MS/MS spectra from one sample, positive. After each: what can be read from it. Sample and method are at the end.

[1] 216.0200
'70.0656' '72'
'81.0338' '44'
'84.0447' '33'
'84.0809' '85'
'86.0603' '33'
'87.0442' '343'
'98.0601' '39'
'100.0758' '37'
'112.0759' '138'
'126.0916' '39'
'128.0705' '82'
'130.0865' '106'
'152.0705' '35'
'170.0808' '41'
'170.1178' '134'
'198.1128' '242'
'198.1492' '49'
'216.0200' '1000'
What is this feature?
No confident formula. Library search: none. RT = 5.4 min

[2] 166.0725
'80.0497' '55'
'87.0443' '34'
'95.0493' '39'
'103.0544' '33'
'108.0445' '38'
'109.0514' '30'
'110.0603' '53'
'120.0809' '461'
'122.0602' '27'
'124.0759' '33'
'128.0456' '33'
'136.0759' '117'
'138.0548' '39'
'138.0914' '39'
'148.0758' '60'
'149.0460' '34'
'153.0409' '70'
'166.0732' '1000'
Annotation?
C6H8N5O+; most likely C6H7N5O as [M+H]+. No structure assigned. RT = 5.5 min

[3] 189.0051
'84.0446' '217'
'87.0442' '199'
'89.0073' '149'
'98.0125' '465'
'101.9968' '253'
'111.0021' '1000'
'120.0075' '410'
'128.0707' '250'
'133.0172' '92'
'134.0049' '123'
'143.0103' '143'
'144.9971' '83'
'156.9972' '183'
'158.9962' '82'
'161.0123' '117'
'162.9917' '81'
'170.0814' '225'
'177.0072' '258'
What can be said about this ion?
Small ions: 84.0446 C4H6NO+. No confident formula. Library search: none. RT = 5.5 min

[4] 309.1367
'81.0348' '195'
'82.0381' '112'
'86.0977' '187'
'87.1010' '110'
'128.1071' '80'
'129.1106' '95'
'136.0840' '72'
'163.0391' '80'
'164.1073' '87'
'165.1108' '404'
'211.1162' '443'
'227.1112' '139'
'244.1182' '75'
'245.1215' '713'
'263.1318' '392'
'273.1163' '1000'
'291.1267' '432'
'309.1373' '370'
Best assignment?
Precursor loses H2O to 291.1267, 2 H2O to 273.1163, CH2O2 to 263.1318, CH2O2 + H2O to 245.1215. Small ions: 164.1073 C10H14NO+, 128.1071 C7H14NO+. No confident formula. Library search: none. RT = 5.5 min

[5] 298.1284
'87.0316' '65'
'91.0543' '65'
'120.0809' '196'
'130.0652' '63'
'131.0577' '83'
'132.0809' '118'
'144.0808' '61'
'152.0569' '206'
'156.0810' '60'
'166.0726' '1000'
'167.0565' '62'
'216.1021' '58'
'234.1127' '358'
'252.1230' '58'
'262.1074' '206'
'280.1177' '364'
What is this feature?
C14H20NO6+; most likely C14H19NO6 as [M+H]+. No structure assigned. Class: Carboxylic acids and derivatives. Confidence 0.96. RT = 5.5 min.
Peak assignments: m/z 280.1177 C14H18NO5+ (H2O lost); m/z 262.1074 C14H16NO4+ (2 H2O lost); m/z 252.1230 C13H18NO4+ (CH2O2 lost); m/z 234.1127 C13H16NO3+ (CH2O2 + H2O lost); m/z 216.1021 C13H14NO2+ (CH6O4 lost); m/z 156.0810 C11H10N+; m/z 144.0808 C10H10N+; m/z 132.0809 C9H10N+; m/z 130.0652 C9H8N+; m/z 120.0809 C8H10N+; m/z 91.0543 C7H7+
Possible structures for C14H19NO6 [M+H]+ (probability): 0.17 O=C(O)C(Cc1ccccc1)NCC(=O)C(O)C(O)CO; 0.14 O=C(O)C(Cc1ccccc1)NCC1(O)OCC(O)C1O; 0.69 not listed

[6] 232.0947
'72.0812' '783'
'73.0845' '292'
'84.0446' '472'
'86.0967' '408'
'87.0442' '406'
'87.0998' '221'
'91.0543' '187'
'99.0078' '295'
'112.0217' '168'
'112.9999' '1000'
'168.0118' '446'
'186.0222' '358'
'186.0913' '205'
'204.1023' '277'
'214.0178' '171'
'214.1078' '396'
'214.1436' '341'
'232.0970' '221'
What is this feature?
Ion formula probably C11H15NNaO3+. This ion alone may not settle the call. Confidence 0.82. RT = 5.5 min.
Peak assignments: m/z 232.0970 precursor; m/z 99.0078 C4H3O3+; m/z 91.0543 C7H7+; m/z 87.0442 C4H7O2+; m/z 86.0967 C5H12N+; m/z 84.0446 C4H6NO+; m/z 72.0812 C4H10N+

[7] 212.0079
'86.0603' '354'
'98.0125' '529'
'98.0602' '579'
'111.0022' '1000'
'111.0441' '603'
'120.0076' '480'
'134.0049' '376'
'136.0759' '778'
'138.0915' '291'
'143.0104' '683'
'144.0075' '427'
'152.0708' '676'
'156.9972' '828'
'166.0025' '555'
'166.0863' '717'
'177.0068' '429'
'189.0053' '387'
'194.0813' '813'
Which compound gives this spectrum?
Precursor loses CH2O2 to 166.0025. No confident formula. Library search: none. RT = 5.5 min

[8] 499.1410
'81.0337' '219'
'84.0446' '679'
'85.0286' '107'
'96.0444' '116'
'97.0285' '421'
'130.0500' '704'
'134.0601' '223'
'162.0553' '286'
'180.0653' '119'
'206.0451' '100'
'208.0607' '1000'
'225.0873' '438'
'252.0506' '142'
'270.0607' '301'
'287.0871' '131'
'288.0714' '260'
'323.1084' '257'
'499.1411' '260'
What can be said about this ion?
C17H27N2O15+; most likely C17H26N2O15 as [M+H]+. No structure assigned. Confidence 0.80. RT = 5.6 min.
Peak assignments: m/z 499.1411 precursor; m/z 323.1084 C11H19N2O9+; m/z 288.0714 C11H14NO8+; m/z 287.0871 C11H15N2O7+; m/z 270.0607 C11H12NO7+; m/z 252.0506 C11H10NO6+; m/z 225.0873 C10H13N2O4+; m/z 208.0607 C10H10NO4+; m/z 206.0451 C10H8NO4+; m/z 180.0653 C9H10NO3+; m/z 162.0553 C9H8NO2+; m/z 134.0601 C8H8NO+; m/z 130.0500 C5H8NO3+; m/z 97.0285 C5H5O2+; m/z 96.0444 C5H6NO+; m/z 85.0286 C4H5O2+; m/z 84.0446 C4H6NO+; m/z 81.0337 C5H5O+

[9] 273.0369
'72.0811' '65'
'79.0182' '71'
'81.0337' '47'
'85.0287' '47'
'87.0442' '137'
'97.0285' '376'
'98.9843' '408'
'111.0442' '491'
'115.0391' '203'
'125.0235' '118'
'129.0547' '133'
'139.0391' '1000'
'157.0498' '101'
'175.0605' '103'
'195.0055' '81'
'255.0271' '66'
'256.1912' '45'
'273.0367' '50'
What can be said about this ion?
C7H14O9P+; most likely C7H13O9P as [M+H]+. No structure assigned. Confidence 0.81. RT = 5.6 min.
Peak assignments: m/z 273.0367 precursor; m/z 255.0271 C7H12O8P+ (H2O lost); m/z 195.0055 C5H8O6P+ (C2H6O3 lost); m/z 175.0605 C7H11O5+ (H3PO4 lost); m/z 139.0391 C7H7O3+; m/z 129.0547 C6H9O3+; m/z 125.0235 C6H5O3+; m/z 115.0391 C5H7O3+; m/z 111.0442 C6H7O2+; m/z 98.9843 H4O4P+; m/z 97.0285 C5H5O2+; m/z 87.0442 C4H7O2+; m/z 85.0287 C4H5O2+; m/z 81.0337 C5H5O+; m/z 79.0182 C5H3O+

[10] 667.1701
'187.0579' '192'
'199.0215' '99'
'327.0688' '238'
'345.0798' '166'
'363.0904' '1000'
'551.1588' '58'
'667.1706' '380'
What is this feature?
Tentatively CC1OC(O)C(OC2OC(C(=O)O)C(OC3OC(C)C(O)C(O)C3OC3OC(C(=O)O)=CC(O)C3O)C(O)C2O)C(O)C1O or a related isomer (C24H36O20, [M+Na]+). Class: Organooxygen compounds. Confidence 0.56. RT = 5.6 min.
Peak assignments: m/z 667.1706 precursor; m/z 551.1588 C20H32NaO16+; m/z 363.0904 C12H20NaO11+; m/z 345.0798 C12H18NaO10+; m/z 327.0688 C12H16NaO9+; m/z 199.0215 C6H8NaO6+; m/z 187.0579 C6H12NaO5+
Possible structures for C24H36O20 [M+Na]+ (probability): 0.56 CC1OC(O)C(OC2OC(C(=O)O)C(OC3OC(C)C(O)C(O)C3OC3OC(C(=O)O)=CC(O)C3O)C(O)C2O)C(O)C1O; 0.06 CC1OC(O)C(OC2OC(C(=O)O)C(OC3OC(C)C(O)C(OC4OC(C(=O)O)=CC(O)C4O)C3O)C(O)C2O)C(O)C1O; 0.38 not listed

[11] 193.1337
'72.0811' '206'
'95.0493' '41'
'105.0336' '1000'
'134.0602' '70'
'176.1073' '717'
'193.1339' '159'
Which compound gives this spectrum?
Tentatively Aminobutyl benzamide, NCCCCNC(=O)c1ccccc1 (C11H16N2O, [M+H]+). Class: Benzene and substituted derivatives. Confidence 0.68. RT = 5.6 min.
Peak assignments: m/z 193.1339 precursor; m/z 176.1073 C11H14NO+ (NH3 lost); m/z 134.0602 C8H8NO+ (C3H9N lost); m/z 105.0336 C7H5O+ (C4H12N2 lost); m/z 95.0493 C6H7O+ (C5H10N2 lost); m/z 72.0811 C4H10N+
Possible structures for C11H16N2O [M+H]+ (probability): 0.68 Aminobutyl benzamide, NCCCCNC(=O)c1ccccc1; 0.32 not listed

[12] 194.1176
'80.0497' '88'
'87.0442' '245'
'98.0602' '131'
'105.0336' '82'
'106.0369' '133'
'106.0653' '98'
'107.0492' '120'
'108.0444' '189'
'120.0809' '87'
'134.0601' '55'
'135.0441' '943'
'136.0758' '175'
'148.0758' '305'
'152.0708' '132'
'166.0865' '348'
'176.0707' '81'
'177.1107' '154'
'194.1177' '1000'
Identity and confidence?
C11H16NO2+; most likely C11H15NO2 as [M+H]+. No structure assigned. Confidence 0.84. RT = 5.7 min.
Peak assignments: m/z 194.1177 precursor; m/z 166.0865 C9H12NO2+ (C2H4 lost); m/z 152.0708 C8H10NO2+ (C3H6 lost); m/z 148.0758 C9H10NO+ (C2H6O lost); m/z 136.0758 C8H10NO+ (C3H6O lost); m/z 135.0441 C8H7O2+ (C3H9N lost); m/z 134.0601 C8H8NO+ (C3H8O lost); m/z 120.0809 C8H10N+ (C3H6O2 lost); m/z 108.0444 C6H6NO+ (C5H10O lost); m/z 107.0492 C7H7O+ (C4H9NO lost); m/z 106.0653 C7H8N+ (C4H8O2 lost); m/z 105.0336 C7H5O+ (C4H11NO lost); m/z 98.0602 C5H8NO+ (C6H8O lost); m/z 87.0442 C4H7O2+; m/z 80.0497 C5H6N+
Possible structures (probability): 0.05 isoproterenol, CC(C)NCC(O)c1ccc(O)c(O)c1 as [M+H-H2O]+; 0.05 2-phenyl-2-(propylamino)acetic acid, CCCNC(C(=O)O)c1ccccc1 as [M+H]+; 0.03 2-phenyl-2-(propan-2-ylamino)acetic acid, CC(C)NC(C(=O)O)c1ccccc1 as [M+H]+; 0.87 not listed

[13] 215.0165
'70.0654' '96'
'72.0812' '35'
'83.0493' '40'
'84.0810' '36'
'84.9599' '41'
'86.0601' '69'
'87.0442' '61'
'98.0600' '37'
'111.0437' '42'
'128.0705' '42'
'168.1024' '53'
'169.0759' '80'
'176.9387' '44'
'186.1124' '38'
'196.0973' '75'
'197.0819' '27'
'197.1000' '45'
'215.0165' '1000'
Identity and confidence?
Small ions: 87.0442 C4H7O2+. No confident formula. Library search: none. RT = 5.9 min

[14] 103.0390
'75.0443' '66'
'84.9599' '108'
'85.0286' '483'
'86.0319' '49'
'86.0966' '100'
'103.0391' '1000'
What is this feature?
Precursor loses H2O to 85.0286, CO to 75.0443. Small ions: 85.0286 C4H5O2+, 75.0443 C3H7O2+. No confident formula. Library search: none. RT = 6.2 min

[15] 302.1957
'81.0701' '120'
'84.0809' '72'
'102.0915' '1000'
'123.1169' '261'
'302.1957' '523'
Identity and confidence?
Tentatively CC1(C)CC(OC(=O)CCC(=O)O)CC(C)(C)N1CCO or a related isomer (C15H27NO5, [M+H]+). Confidence 0.52. RT = 6.2 min.
Peak assignments: m/z 302.1957 precursor; m/z 123.1169 C9H15+; m/z 102.0915 C5H12NO+; m/z 84.0809 C5H10N+; m/z 81.0701 C6H9+
Possible structures for C15H27NO5 [M+H]+ (probability): 0.36 CC1(C)CC(OC(=O)CCC(=O)O)CC(C)(C)N1CCO; 0.07 CC1(C)CC(O)CC(C)(C)N1CCOC(=O)CCC(=O)O; 0.03 CCON1C(C)(C)CC(OC(=O)CCC(=O)O)CC1(C)C; 0.54 not listed

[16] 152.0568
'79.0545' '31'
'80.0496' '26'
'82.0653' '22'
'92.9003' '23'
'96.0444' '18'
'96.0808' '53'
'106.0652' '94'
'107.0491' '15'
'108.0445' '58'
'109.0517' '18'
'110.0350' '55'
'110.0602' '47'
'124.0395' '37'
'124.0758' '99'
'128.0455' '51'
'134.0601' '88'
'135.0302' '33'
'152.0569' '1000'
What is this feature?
Composition C5H6N5O+; not identified further. RT = 6.3 min

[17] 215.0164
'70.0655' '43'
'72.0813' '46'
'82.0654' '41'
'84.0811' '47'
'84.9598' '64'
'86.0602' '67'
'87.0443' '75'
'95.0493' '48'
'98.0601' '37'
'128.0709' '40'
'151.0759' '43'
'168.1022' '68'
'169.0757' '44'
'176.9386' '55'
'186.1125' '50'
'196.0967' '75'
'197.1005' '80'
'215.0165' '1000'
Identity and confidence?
Small ions: 87.0443 C4H7O2+. No confident formula. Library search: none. RT = 6.4 min

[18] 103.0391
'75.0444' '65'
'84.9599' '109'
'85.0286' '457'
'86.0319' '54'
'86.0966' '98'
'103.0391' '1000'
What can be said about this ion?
Precursor loses H2O to 85.0286, CO to 75.0444. Small ions: 85.0286 C4H5O2+, 75.0444 C3H7O2+. No confident formula. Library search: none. RT = 6.7 min

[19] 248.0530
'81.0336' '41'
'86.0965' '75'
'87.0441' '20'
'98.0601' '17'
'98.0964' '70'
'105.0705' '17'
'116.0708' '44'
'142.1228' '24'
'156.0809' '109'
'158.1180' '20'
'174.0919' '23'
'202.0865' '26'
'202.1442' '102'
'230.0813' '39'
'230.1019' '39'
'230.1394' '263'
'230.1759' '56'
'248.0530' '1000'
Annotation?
Composition C10H11NNaO5+; not identified further. This ion alone may not settle the call. RT = 6.7 min

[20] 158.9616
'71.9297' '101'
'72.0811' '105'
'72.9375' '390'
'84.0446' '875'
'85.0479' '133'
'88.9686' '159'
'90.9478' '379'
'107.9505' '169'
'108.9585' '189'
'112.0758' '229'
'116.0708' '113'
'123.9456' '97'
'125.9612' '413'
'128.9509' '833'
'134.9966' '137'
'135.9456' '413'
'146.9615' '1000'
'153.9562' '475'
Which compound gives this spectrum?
Reads as inorganic or metal-containing ion. Confidence 0.80. RT = 6.9 min

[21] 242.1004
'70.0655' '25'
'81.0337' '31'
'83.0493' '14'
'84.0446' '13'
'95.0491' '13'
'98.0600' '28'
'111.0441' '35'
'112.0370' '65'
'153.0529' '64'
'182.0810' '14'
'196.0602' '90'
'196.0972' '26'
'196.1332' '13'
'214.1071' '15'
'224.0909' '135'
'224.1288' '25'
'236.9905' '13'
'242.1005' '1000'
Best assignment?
Ion formula probably C9H17NNaO5+. RT = 6.9 min

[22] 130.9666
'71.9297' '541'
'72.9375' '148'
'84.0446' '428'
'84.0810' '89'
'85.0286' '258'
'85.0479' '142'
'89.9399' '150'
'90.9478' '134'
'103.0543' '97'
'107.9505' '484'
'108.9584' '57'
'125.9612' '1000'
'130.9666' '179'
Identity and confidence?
Reads as inorganic or metal-containing ion. Confidence 0.80. RT = 7.0 min

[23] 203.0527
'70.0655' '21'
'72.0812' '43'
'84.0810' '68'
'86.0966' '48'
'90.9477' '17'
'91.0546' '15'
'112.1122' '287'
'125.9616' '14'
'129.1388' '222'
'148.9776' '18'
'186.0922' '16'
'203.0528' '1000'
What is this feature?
Small ions: 91.0546 C7H7+. No confident formula. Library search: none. RT = 7.2 min

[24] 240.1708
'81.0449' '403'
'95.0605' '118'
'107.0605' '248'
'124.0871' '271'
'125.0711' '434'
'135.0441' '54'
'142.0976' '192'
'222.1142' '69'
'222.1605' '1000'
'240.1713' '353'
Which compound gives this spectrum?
[M+H]+ of C12H21N3O2, probably CCCCCC(=O)NC(CO)Cc1cnc[nH]1. Class: Fatty Acyls. Confidence 0.73. RT = 7.2 min.
Peak assignments: m/z 240.1713 precursor; m/z 222.1605 C12H20N3O+ (H2O lost); m/z 142.0976 C6H12N3O+ from *NC(CO)Cc1cnc[nH]1; m/z 125.0711 C6H9N2O+ from *C(CO)Cc1cnc[nH]1; m/z 124.0871 C6H10N3+; m/z 107.0605 C6H7N2+; m/z 95.0605 C5H7N2+; m/z 81.0449 C4H5N2+ from *Cc1cnc[nH]1
Possible structures for C12H21N3O2 [M+H]+ (probability): 0.73 CCCCCC(=O)NC(CO)Cc1cnc[nH]1; 0.27 not listed

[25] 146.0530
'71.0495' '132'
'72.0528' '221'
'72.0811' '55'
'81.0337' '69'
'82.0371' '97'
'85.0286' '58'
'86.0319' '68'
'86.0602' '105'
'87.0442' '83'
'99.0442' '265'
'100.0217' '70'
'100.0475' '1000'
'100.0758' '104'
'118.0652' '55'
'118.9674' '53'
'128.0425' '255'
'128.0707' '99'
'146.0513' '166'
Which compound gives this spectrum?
Composition C6H9O4+; not identified further. What was isolated is the M+1 isotope of that ion. RT = 7.2 min

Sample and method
Source: Solanum lycopersicum
Mass spectrometer: Q Exactive
Study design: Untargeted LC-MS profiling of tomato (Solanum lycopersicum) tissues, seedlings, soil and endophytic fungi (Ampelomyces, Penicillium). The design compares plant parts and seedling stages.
Run details: material: Locular Tissue; method: Scherzo column, positive ESI, Q Exactive; extract: methanol-water (1:1)
Project: Tomato Endophyte Positive Mode
